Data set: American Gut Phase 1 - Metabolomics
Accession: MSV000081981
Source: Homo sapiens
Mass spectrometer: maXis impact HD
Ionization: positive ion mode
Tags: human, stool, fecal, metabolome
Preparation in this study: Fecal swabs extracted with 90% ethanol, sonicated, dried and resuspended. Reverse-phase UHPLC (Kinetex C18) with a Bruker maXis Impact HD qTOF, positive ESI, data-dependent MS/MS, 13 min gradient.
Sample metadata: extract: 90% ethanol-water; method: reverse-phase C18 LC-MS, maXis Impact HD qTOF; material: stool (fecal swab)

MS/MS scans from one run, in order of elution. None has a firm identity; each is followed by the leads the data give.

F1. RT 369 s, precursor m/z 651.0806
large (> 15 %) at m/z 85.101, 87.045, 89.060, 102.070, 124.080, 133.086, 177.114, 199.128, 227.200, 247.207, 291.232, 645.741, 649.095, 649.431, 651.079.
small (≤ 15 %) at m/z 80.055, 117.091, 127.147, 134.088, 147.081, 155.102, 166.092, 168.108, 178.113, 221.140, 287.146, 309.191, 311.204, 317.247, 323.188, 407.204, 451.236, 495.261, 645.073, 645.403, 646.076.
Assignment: Low-mass fragments fit 127.147 C9H19+, 117.091 C6H13O2+, 89.060 C4H9O2+, 85.101 C6H13+. No confident formula. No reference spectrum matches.

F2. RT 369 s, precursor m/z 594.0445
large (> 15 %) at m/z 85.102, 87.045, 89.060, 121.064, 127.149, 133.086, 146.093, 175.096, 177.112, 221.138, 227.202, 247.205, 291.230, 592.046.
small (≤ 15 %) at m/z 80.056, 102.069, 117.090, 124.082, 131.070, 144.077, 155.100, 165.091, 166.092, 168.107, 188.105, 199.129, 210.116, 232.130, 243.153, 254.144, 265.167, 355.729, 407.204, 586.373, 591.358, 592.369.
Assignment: Low-mass fragments fit 127.149 C9H19+, 89.060 C4H9O2+, 87.045 C4H7O2+. No confident formula. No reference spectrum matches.

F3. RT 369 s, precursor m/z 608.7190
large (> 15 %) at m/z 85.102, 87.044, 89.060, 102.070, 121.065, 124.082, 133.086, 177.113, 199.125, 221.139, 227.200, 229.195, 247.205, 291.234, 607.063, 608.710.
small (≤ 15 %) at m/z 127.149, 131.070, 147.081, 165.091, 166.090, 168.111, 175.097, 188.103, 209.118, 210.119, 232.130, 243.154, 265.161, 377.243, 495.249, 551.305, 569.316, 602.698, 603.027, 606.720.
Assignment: Low-mass fragments fit 121.065 C8H9O+, 89.060 C4H9O2+, 87.044 C4H7O2+. No confident formula. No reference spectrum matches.

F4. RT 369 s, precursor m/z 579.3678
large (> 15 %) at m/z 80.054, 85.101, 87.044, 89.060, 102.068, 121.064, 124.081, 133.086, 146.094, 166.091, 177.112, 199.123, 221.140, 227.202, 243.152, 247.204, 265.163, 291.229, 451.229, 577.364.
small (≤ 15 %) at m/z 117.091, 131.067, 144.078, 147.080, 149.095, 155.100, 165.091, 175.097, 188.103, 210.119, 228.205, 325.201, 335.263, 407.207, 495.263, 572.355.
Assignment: Low-mass fragments fit 165.091 C10H13O2+, 89.060 C4H9O2+, 87.044 C4H7O2+, 85.101 C6H13+. No confident formula. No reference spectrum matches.

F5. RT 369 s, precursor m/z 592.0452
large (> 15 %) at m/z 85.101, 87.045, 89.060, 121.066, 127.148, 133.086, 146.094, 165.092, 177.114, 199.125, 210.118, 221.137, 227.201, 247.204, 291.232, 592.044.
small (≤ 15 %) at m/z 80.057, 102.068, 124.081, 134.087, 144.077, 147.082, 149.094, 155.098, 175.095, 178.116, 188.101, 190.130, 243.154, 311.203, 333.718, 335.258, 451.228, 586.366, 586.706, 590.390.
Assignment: Low-mass fragments fit 127.148 C9H19+, 89.060 C4H9O2+, 87.045 C4H7O2+, 85.101 C6H13+. No confident formula. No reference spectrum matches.

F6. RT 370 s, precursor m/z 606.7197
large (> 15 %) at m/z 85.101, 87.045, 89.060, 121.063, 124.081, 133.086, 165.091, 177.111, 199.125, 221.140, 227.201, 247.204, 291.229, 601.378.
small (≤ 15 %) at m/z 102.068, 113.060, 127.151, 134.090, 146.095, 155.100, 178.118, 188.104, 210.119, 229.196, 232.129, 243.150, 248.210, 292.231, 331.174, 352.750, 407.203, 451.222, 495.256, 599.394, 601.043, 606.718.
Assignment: Low-mass fragments fit 165.091 C10H13O2+, 113.060 C6H9O2+, 89.060 C4H9O2+, 85.101 C6H13+. No confident formula. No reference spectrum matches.

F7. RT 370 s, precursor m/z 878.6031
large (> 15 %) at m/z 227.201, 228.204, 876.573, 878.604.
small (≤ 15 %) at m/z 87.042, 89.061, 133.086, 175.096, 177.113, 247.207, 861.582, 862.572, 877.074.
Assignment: Best ion formula, uncertain: C42H88NO17+. This spectrum alone may not be enough to confirm it. Confidence 0.62.
Structure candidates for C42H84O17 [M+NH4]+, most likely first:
  0.40 CCCCCCCCCCCC(=O)OCCOCCOCCOCCOCCOCCOCCOCCOCCOCCOCCOCCOCCOCCOCCO
  0.60 other

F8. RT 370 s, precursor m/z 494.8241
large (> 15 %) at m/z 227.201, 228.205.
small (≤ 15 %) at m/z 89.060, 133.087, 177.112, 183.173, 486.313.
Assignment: Low-mass fragments fit 89.060 C4H9O2+. No confident formula. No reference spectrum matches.

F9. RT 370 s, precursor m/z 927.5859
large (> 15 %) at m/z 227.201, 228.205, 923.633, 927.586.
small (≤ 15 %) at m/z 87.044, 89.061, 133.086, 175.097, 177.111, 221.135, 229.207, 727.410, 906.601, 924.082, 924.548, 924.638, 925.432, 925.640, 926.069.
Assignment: Best ion formula, uncertain: C44H88NaO18+. A better scan would help confirm this.

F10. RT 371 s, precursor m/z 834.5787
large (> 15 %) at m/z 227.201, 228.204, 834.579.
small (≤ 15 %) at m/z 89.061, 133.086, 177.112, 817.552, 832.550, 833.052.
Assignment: Fragment formulas: 227.201 C14H27O2+, 89.061 C4H9O2+. [M+NH4]+ of C40H80O16; probably CCCCCCCCCCCC(=O)OCCOCCOCCOCCOCCOCCOCCOCCOCCOCCOCCOCCOCCOCCO or a near isomer. Class: Fatty Acyls. Confidence 0.76.
Structure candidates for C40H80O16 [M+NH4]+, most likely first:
  0.76 CCCCCCCCCCCC(=O)OCCOCCOCCOCCOCCOCCOCCOCCOCCOCCOCCOCCOCCOCCO
  0.24 other

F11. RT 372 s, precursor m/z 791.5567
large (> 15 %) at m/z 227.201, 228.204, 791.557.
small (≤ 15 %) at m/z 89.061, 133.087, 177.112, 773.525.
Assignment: [M+NH4]+ of C38H76O15; a weak lead is CCCCCCCCCCCC(=O)OCCOCCOCCOCCOCCOCCOCCOCCOCCOCCOCCOCCOCCO or something close to it. What was isolated is the M+1 isotope of that ion. Confidence 0.66.

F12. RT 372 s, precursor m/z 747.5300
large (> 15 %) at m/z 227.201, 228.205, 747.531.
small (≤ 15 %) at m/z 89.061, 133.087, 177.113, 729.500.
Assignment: [M+NH4]+ of C36H72O14; a weak lead is CCCCCCCCCCCC(=O)OCCOCCOCCOCCOCCOCCOCCOCCOCCOCCOCCOCCO or something close to it. Class: Fatty Acyls. What was isolated is the M+1 isotope of that ion. Confidence 0.63.

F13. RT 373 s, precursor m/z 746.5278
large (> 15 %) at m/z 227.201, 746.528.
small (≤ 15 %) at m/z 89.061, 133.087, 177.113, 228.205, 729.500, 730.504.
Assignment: Fragments: 729.500 C36H73O14+, 227.201 C14H27O2+. [M+NH4]+ of C36H72O14; probably CCCCCCCCCCCC(=O)OCCOCCOCCOCCOCCOCCOCCOCCOCCOCCOCCOCCO or a near isomer. Class: Fatty Acyls. Confidence 0.72.
Structure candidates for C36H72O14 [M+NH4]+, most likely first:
  0.72 CCCCCCCCCCCC(=O)OCCOCCOCCOCCOCCOCCOCCOCCOCCOCCOCCOCCO
  0.28 other

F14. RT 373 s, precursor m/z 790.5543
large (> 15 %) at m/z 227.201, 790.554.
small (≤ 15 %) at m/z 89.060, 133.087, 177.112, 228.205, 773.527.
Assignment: Fragments: 227.201 C14H27O2+, 89.060 C4H9O2+. [M+NH4]+ of C38H76O15; probably CCCCCCCCCCCC(=O)OCCOCCOCCOCCOCCOCCOCCOCCOCCOCCOCCOCCOCCO or a near isomer. Class: Fatty Acyls. Confidence 0.74.
Structure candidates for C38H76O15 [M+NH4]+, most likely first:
  0.74 CCCCCCCCCCCC(=O)OCCOCCOCCOCCOCCOCCOCCOCCOCCOCCOCCOCCOCCO
  0.26 other

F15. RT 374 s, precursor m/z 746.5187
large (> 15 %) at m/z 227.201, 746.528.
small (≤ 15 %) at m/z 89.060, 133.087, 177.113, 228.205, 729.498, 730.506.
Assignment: Low-mass fragments fit 89.060 C4H9O2+. No confident formula. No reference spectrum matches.
